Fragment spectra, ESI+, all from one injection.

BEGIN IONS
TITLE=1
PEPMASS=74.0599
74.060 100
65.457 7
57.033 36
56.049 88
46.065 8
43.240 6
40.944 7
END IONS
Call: C3H8NO+; most likely C3H7NO as [M+H]+. No structure assigned. (p = 0.89). RT 12.7 min. CE 50.
Annotated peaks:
  46.065 C2H8N+ loss of CO
  56.049 C3H6N+ loss of H2O
  57.033 C3H5O+ loss of NH3
  74.060 C3H8NO+ (precursor)
Chance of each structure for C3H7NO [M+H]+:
  39% Aminoacetone, CC(=O)CN
  9% Propanamide, CCC(N)=O
  3% 2-aminoprop-2-en-1-ol, C=C(N)CO
  49% other

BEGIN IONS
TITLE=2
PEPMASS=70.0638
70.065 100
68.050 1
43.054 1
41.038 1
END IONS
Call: Tentative composition C4H8N+. (p = 0.88). RT 12.8 min. CE 50.
Annotated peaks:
  41.038 C3H5+ loss of CH3N
  43.054 C3H7+ loss of HCN
  70.065 C4H8N+ (precursor)

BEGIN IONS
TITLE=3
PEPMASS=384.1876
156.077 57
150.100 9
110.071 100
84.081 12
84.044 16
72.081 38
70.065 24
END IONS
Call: Tentatively CC(C)C(NC(=O)C(N)CCC(=O)O)C(=O)NC(Cc1cnc[nH]1)C(=O)O or a related isomer (C16H25N5O6, [M+H]+). (p = 0.51). RT 12.8 min. CE 50.
Annotated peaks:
  70.065 C4H8N+
  72.081 C4H10N+
  84.044 C4H6NO+
  84.081 C5H10N+
  110.071 C5H8N3+
  156.077 C6H10N3O2+
Chance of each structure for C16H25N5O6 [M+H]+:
  8% CC(C)C(N)C(=O)NC(CCC(=O)O)C(=O)NC(Cc1cnc[nH]1)C(=O)O
  3% CC(C)C(NC(=O)C(N)CCC(=O)O)C(=O)NC(Cc1cnc[nH]1)C(=O)O
  89% other

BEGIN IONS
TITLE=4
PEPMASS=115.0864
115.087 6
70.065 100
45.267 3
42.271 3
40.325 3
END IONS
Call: Composition C5H11N2O+; not identified further. Class: Carboxylic acids and derivatives. This scan alone may not settle the call. (p = 0.98). RT 12.8 min. CE 50.
Annotated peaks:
  70.065 C4H8N+ loss of CH3NO
  115.087 C5H11N2O+ (precursor)
Chance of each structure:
  26% 3-aminopiperidin-2-one, NC1CCCNC1=O as [M+H]+
  14% Ornithine, NCCCC(N)C(=O)O as [M+H-H2O]+
  4% prolinamide, NC(=O)C1CCCN1 as [M+H]+
  56% other

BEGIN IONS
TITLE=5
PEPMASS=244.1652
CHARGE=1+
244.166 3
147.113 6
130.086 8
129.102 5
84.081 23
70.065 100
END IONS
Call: Tentatively Lysylproline, NCCCCC(N)C(=O)N1CCCC1C(=O)O or a related isomer (C11H21N3O3, [M+H]+). Class: Carboxylic acids and derivatives. (p = 0.50). RT 12.8 min. CE 50.
Annotated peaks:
  70.065 C4H8N+
  84.081 C5H10N+
  129.102 C6H13N2O+
  130.086 C6H12NO2+
  147.113 C6H15N2O2+ loss of C5H7NO
  244.166 C11H22N3O3+ (precursor)
Chance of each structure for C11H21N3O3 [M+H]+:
  17% Lysylproline, NCCCCC(N)C(=O)N1CCCC1C(=O)O
  14% prolyllysine, NCCCCC(NC(=O)C1CCCN1)C(=O)O
  69% other

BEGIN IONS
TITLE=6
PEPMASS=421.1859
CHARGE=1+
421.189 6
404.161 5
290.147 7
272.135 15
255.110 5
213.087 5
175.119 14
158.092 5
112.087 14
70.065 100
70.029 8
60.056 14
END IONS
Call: Tentatively Arg-Asp-Met, CSCCC(NC(=O)C(CC(=O)O)NC(=O)C(N)CCCN=C(N)N)C(=O)O or a related isomer (C15H28N6O6S, [M+H]+). Class: Polypeptides. (p = 0.59). RT 12.8 min. CE 50.
Annotated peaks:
  70.029 C3H4NO+
  70.065 C4H8N+
  112.087 C5H10N3+
  158.092 C6H12N3O2+
  175.119 C6H15N4O2+
  272.135 C10H18N5O4+
  404.161 C15H26N5O6S+ loss of NH3
  421.189 C15H29N6O6S+ (precursor)
Chance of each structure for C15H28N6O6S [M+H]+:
  59% Arg-Asp-Met, CSCCC(NC(=O)C(CC(=O)O)NC(=O)C(N)CCCN=C(N)N)C(=O)O
  41% other

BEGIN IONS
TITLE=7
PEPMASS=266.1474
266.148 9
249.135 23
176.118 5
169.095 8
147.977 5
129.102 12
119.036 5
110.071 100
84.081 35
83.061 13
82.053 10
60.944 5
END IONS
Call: C11H21N3NaO3+; most likely C11H21N3O3 as [M+Na]+. No structure assigned. Class: Carboxylic acids and derivatives. This ion alone may not settle the call. (p = 0.84) The spectrum may be mixed. RT 12.8 min. CE 50.
Annotated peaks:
  83.061 C4H7N2+
  84.081 C5H10N+
  110.071 C5H8N3+
  129.102 C6H13N2O+
  169.095 C6H14N2NaO2+ loss of C5H7NO
  176.118 C10H14N3+ loss of CH7NaO3
  266.148 C11H21N3NaO3+ (precursor)

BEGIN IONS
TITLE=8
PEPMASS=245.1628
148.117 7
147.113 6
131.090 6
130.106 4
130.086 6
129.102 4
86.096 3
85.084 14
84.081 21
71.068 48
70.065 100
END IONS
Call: By mass alone: 130.086 C6H12NO2+, 84.081 C5H10N+, 70.065 C4H8N+. Often a marker: 84.081 (lysine or pipecolate immonium), 70.065 (proline immonium); isomers are possible. No confident formula. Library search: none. The spectrum may be mixed. RT 12.8 min. CE 50.

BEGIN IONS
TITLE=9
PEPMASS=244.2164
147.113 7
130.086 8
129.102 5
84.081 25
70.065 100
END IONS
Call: No confident formula. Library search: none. The spectrum may be mixed. RT 12.8 min. CE 50.

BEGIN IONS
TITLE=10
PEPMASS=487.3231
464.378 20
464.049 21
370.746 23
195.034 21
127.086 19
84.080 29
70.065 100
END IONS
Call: C22H43N6O6+; most likely C11H21N3O3 as [2M+H]+. No structure assigned. Class: Carboxylic acids and derivatives. This ion alone may not settle the call. (p = 0.84). RT 12.8 min. CE 50.
Annotated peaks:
  70.065 C4H8N+
  84.080 C5H10N+
  127.086 C6H11N2O+

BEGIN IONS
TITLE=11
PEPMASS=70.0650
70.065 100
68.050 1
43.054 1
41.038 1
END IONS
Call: Composition C4H8N+; not identified further. (p = 0.99). RT 12.8 min. CE 50.
Annotated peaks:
  41.038 C3H5+ loss of CH3N
  43.054 C3H7+ loss of HCN
  70.065 C4H8N+ (precursor)

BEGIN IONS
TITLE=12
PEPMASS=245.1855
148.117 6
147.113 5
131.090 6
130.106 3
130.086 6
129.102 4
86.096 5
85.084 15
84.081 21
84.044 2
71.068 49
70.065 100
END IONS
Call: C12H25N2O3+; most likely C12H24N2O3 as [M+H]+. No structure assigned. Class: Carboxylic acids and derivatives. (p = 0.73) The spectrum may be mixed. RT 12.8 min. CE 50.
Annotated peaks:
  70.065 C4H8N+
  84.081 C5H10N+
  86.096 C5H12N+
  130.086 C6H12NO2+
  147.113 C6H15N2O2+ loss of C6H10O
Chance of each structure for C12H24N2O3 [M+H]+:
  11% 6-amino-2-(hexanoylamino)hexanoic acid, CCCCCC(=O)NC(CCCCN)C(=O)O
  5% Ornithine-C7:0, CCCCCCC(=O)NC(CCCN)C(=O)O
  84% other

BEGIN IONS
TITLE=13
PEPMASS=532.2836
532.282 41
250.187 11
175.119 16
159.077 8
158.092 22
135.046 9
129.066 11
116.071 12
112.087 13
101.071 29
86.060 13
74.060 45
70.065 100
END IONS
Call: Tentative composition C20H38N9O8+. Class: Polypeptides. (p = 0.83). RT 12.8 min. CE 50.
Annotated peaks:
  70.065 C4H8N+
  74.060 C3H8NO+
  86.060 C4H8NO+
  101.071 C4H9N2O+
  112.087 C5H10N3+
  116.071 C5H10NO2+
  129.066 C5H9N2O2+
  158.092 C6H12N3O2+
  159.077 C6H11N2O3+
  175.119 C6H15N4O2+
  250.187 C9H24N5O3+
  532.282 C20H38N9O8+ (precursor)

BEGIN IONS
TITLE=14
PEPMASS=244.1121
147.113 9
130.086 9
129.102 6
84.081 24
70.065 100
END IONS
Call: By mass alone: 130.086 C6H12NO2+, 129.102 C6H13N2O+, 84.081 C5H10N+, 70.065 C4H8N+. Often a marker: 84.081 (lysine or pipecolate immonium), 70.065 (proline immonium); isomers are possible. No confident formula. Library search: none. The spectrum may be mixed. RT 12.8 min. CE 50.

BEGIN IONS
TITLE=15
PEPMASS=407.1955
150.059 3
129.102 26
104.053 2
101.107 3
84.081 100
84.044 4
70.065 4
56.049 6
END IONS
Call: Tentatively Lys-Glu-Met, CSCCC(NC(=O)C(CCC(=O)O)NC(=O)C(N)CCCCN)C(=O)O or a related isomer (C16H30N4O6S, [M+H]+). Class: Polypeptides. (p = 0.63). RT 12.8 min. CE 50.
Annotated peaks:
  56.049 C3H6N+
  70.065 C4H8N+
  84.044 C4H6NO+
  84.081 C5H10N+
  129.102 C6H13N2O+
Chance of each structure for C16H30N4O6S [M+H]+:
  63% Lys-Glu-Met, CSCCC(NC(=O)C(CCC(=O)O)NC(=O)C(N)CCCCN)C(=O)O
  37% other

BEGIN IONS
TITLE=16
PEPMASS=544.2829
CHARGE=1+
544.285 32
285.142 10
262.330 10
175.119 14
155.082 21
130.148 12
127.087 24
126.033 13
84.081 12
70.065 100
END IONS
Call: By mass alone: 155.082 C7H11N2O2+, 127.087 C6H11N2O+, 84.081 C5H10N+, 70.065 C4H8N+. Often a marker: 70.065 (proline immonium); isomers are possible. No confident formula. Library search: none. RT 12.8 min. CE 50.

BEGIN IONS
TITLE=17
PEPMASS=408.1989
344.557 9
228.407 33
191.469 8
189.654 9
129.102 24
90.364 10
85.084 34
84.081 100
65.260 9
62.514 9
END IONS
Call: Tentatively Lys-Glu-Met, CSCCC(NC(=O)C(CCC(=O)O)NC(=O)C(N)CCCCN)C(=O)O or a related isomer (C16H30N4O6S, [M+H]+). The selected precursor is its M+1 isotope peak. (p = 0.57). RT 12.8 min. CE 50.

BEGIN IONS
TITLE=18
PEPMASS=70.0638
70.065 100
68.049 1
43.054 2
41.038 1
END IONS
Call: Tentative composition C4H8N+. (p = 0.88). RT 12.8 min. CE 50.
Annotated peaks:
  41.038 C3H5+ loss of CH3N
  43.054 C3H7+ loss of HCN
  70.065 C4H8N+ (precursor)

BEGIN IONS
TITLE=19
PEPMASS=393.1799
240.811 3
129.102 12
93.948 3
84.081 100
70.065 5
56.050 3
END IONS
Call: Tentatively Lys-Met-Asp, CSCCC(NC(=O)C(N)CCCCN)C(=O)NC(CC(=O)O)C(=O)O or a related isomer (C15H28N4O6S, [M+H]+). (p = 0.51). RT 12.8 min. CE 50.
Annotated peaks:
  70.065 C4H8N+
  84.081 C5H10N+
  129.102 C6H13N2O+

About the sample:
Source: Escherichia coli
Acquired on: Thermo Orbitrap Exploris 240
Time: 4 h
Dose: 4x MIC
Material: culture supernatant
Strain: clinical isolate
Title: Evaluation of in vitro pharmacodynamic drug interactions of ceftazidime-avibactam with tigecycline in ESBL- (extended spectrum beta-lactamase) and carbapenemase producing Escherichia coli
